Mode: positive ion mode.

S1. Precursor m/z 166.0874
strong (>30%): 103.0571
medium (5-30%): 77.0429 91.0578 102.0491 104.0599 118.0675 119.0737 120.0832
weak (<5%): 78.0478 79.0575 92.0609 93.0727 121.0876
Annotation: Ion formula probably C9H12NO2+. Some main peaks are unassigned, so the spectrum may be mixed. Eluted at 30 s.

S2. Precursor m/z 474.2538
strong (>30%): 116.0738 129.1029 [C6H13N2O+] 215.1367 229.1171 229.1607 [C16H21O+] 244.0904 343.1602 [C14H23N4O6+ (C6H13NO2 lost)] 356.2061 356.7020 404.7335 405.2318
medium (5-30%): 84.0858 86.0993 102.0570 [C4H8NO2+] 120.0836 187.1071 243.1373 245.0838
Annotation: Ion formula probably C20H36N5O8+. A better scan would help confirm this. Confidence 0.79. Eluted at 179 s.

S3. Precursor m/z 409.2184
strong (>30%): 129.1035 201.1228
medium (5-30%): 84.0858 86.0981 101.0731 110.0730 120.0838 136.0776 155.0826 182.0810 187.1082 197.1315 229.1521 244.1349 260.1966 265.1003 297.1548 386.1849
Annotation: Small ions: 86.0981 C5H12N+. No confident formula. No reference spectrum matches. Eluted at 185 s.

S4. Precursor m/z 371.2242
strong (>30%): 129.1045 197.1270 [C5H17N4O4+ (C12H14O lost)] 201.1244 [C9H17N2O3+ (C8H14N2O2 lost)] 260.1966 [C12H26N3O3+ (C5H5NO2 lost)]
medium (5-30%): 84.0494 84.0824 [C5H10N+] 86.1025 110.0743 120.0834 130.1120 136.0759 [C8H10NO+] 156.1034 [C8H14NO2+] 173.1314 186.1249 [C8H16N3O2+ (C9H15NO3 lost)] 195.1094 [C5H15N4O4+ (C12H16O lost)] 240.1325 244.1595 258.1449 [C11H20N3O4+ (C6H11NO lost)]
Annotation: Ion formula probably C17H31N4O5+. A better scan would help confirm this. Confidence 0.88. Eluted at 180 s.
Ranked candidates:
  Glu-Lys-Leu, CC(C)CC(NC(=O)C(CCCCN)NC(=O)C(N)CCC(=O)O)C(=O)O as [M+H-H2O]+ (0.04)
  CC(C)CC(NC(=O)C(CCCCN)NC(=O)C1CCC(=O)N1)C(=O)O as [M+H]+ (in silico) (0.03)
  Glu-Lys-Ile, CCC(C)C(NC(=O)C(CCCCN)NC(=O)C(N)CCC(=O)O)C(=O)O as [M+H-H2O]+ (0.03)
  something else (0.90)

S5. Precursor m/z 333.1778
strong (>30%): 120.0842 129.1064 188.0705 [C9H11NNaO2+ (C7H15NO2 lost)]
medium (5-30%): 84.0837 102.0561 [C4H8NO2+] 129.0674 130.0660 [C9H8N+] 146.0606 [C9H8NO+ (C7H18NNaO3 lost)] 149.0646 159.0956 170.0601 173.1268 187.0878 189.0742 197.1287 205.0992 240.1344 270.1208
Annotation: Ion formula probably C16H26N2NaO4+. A better scan would help confirm this. Confidence 0.74. Eluted at 185 s.

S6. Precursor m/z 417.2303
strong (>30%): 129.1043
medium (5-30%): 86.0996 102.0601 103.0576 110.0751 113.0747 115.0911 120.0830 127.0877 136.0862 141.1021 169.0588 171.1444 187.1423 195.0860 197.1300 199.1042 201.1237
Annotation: Small ions: 129.1043 C6H13N2O+. No confident formula. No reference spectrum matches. Eluted at 184 s.

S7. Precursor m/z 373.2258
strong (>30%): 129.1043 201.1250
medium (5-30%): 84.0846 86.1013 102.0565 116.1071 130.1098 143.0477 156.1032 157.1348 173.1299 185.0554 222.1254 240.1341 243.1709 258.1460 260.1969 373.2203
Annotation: Small ions: 129.1043 C6H13N2O+, 102.0565 C4H8NO2+. No confident formula. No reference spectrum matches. Eluted at 181 s.

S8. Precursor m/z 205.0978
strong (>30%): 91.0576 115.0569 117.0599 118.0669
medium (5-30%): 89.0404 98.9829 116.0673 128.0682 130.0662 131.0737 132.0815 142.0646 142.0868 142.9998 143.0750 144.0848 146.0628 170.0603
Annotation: Ion C11H13N2O2+, likely [M+H]+ of C11H12N2O2; structure open. Some main peaks are unassigned, so the spectrum may be mixed. Eluted at 72 s.

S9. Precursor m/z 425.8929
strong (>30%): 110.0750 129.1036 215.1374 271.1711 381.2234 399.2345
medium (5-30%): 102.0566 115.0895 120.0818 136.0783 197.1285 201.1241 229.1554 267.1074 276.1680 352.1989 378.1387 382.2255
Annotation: Small ions: 120.0818 C8H10N+, 102.0566 C4H8NO2+. Possible markers: 120.0818 (phenylalanine immonium). No confident formula. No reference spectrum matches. Eluted at 186 s.

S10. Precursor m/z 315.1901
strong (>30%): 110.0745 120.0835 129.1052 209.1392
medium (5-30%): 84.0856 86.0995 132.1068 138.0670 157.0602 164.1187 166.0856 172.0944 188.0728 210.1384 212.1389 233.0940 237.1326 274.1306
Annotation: Ion formula probably C15H27N2O5+. A better scan would help confirm this. Some main peaks are unassigned, so the spectrum may be mixed. Eluted at 185 s.

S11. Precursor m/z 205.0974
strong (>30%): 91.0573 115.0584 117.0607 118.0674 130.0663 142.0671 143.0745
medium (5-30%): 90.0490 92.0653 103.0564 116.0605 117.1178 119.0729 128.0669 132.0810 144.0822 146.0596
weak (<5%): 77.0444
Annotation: The ion is C11H13N2O2+. A better scan would help confirm this. Some main peaks are unassigned, so the spectrum may be mixed. Eluted at 134 s.

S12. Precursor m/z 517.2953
strong (>30%): 129.1043 [C6H13N2O+] 186.0859 201.1233 [C9H17N2O3+] 229.1178 229.1578 243.1332 269.1230 287.1342 358.2055 386.2035 [C16H28N5O6+ (C6H13NO2 lost)] 517.3014 [precursor]
medium (5-30%): 173.1279 197.1305 [C10H17N2O2+] 231.1282 244.1306 [C10H18N3O4+] 279.1331 289.1869 [C12H25N4O4+] 368.1920
Annotation: Ion C22H41N6O8+, likely [M+H]+ of C22H40N6O8; structure open. A better scan would help confirm this. Confidence 0.82. Eluted at 181 s.

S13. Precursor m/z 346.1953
strong (>30%): 201.1237 [C9H17N2O3+ (C6H11NO3 lost)]
medium (5-30%): 86.1025 98.0271 110.0737 116.0737 120.0814 [C8H10N+] 129.1051 143.1201 [C7H15N2O+] 185.0943 [C8H13N2O3+ (C7H15NO3 lost)] 187.1077 [C8H15N2O3+ (C7H13NO3 lost)] 188.1121 197.1334 199.1062 215.0961 226.1499 235.1071 [C12H15N2O3+ (C3H13NO3 lost)] 237.1355 [C10H21O6+ (C5H7N3 lost)] 243.1043
Annotation: Ion C15H28N3O6+, likely [M+H]+ of C15H27N3O6; structure open. A better scan would help confirm this. Confidence 0.93. Eluted at 176 s.
Ranked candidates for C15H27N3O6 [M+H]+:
  Asp-Ile-Val, CCC(C)C(NC(=O)C(N)CC(=O)O)C(=O)NC(C(=O)O)C(C)C (0.13)
  Asp-Leu-Val, CC(C)CC(NC(=O)C(N)CC(=O)O)C(=O)NC(C(=O)O)C(C)C (0.11)
  something else (0.76)

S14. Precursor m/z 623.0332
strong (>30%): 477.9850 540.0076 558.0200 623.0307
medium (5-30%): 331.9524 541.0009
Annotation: Candidate ion formulas, none certain: C21H19O22+ (score 0.13, explains 100%). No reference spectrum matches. Eluted at 2 s.

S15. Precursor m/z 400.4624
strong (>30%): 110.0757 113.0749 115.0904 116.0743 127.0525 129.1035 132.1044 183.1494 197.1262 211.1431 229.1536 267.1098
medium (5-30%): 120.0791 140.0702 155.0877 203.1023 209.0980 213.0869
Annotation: No confident formula. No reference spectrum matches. Eluted at 178 s.

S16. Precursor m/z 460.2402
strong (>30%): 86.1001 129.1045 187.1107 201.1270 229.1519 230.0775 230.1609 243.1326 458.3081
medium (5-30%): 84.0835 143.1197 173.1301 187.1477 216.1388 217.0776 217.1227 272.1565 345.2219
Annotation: Small ions: 143.1197 C7H15N2O+. No confident formula. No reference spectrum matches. Eluted at 180 s.

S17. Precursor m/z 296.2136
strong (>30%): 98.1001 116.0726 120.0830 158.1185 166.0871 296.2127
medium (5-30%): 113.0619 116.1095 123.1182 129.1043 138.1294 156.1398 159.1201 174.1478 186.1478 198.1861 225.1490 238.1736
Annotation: Small ions: 138.1294 C9H16N+, 123.1182 C9H15+. No confident formula. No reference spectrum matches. Eluted at 38 s.

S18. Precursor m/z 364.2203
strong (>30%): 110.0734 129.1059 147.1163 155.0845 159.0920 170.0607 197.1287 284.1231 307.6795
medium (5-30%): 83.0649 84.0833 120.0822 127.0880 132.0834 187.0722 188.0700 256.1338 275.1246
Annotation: Ion formula probably C19H30N3O4+. A better scan would help confirm this. Eluted at 185 s.

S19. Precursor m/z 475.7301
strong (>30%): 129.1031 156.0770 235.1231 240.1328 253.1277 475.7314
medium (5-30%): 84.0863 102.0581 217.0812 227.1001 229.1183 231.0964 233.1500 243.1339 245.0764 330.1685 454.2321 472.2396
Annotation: No confident formula. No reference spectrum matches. Eluted at 169 s.

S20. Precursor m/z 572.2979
strong (>30%): 129.1034 [C6H13N2O+] 185.0925 [C8H13N2O3+] 195.0777 [C9H11N2O3+] 203.1052 [C8H15N2O4+] 213.0846 [C4H13N4O6+] 215.1396 [C10H19N2O3+] 229.1537 231.1008 313.1863 337.6888 440.2097 442.2341 456.2128 464.7208 465.2214 507.2654 [C21H39N4O10+ (C4H3N lost)] 521.7700 525.2720
Annotation: Ion formula probably C25H42N5O10+. A better scan would help confirm this. Confidence 0.62. Eluted at 188 s.

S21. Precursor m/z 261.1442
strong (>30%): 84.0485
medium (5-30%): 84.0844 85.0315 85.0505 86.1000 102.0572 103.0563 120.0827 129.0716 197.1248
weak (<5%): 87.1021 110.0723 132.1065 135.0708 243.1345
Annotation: The ion is C11H21N2O5+. A better scan would help confirm this. Some main peaks are unassigned, so the spectrum may be mixed. Eluted at 37 s.

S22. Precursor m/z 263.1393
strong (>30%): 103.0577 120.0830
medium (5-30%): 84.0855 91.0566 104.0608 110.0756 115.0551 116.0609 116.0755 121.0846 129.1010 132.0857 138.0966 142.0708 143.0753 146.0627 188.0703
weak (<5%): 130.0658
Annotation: Ion C14H19N2O3+, likely [M+H]+ of C14H18N2O3; structure open. Some main peaks are unassigned, so the spectrum may be mixed. Eluted at 179 s.

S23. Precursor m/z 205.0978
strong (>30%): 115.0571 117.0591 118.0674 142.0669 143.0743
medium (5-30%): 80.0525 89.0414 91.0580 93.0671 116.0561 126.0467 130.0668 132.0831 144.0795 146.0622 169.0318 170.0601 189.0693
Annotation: The ion is C11H13N2O2+. A better scan would help confirm this. Eluted at 105 s.

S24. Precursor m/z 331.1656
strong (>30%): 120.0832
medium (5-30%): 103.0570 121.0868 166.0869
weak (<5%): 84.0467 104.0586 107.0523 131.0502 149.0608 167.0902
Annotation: Ion formula probably C16H24N2NaO4+. A better scan would help confirm this. Some main peaks are unassigned, so the spectrum may be mixed. Eluted at 32 s.

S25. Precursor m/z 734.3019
strong (>30%): 129.1039 [C6H13N2O+] 226.1222 244.1310 734.3006 [precursor]
medium (5-30%): 130.1054 215.1376 231.0952 265.0955 337.1541 344.1302 355.1575 362.1375 363.1292 373.1828 374.1775 490.2306 496.2428 585.2696
Annotation: Ion C29H48N7O13S+, likely [M+H]+ of C29H47N7O13S; structure open. A better scan would help confirm this. Confidence 0.85. Eluted at 177 s.

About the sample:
Source: Homo sapiens
Instrument: maXis
Sample: method: Bruker maXis Impact II, C18 reversed-phase LC-MS/MS; extract: ethyl acetate and methanol; clinical group: cystic fibrosis; material: sputum
Title: Longitudinal CF Sputum Samples
MassIVE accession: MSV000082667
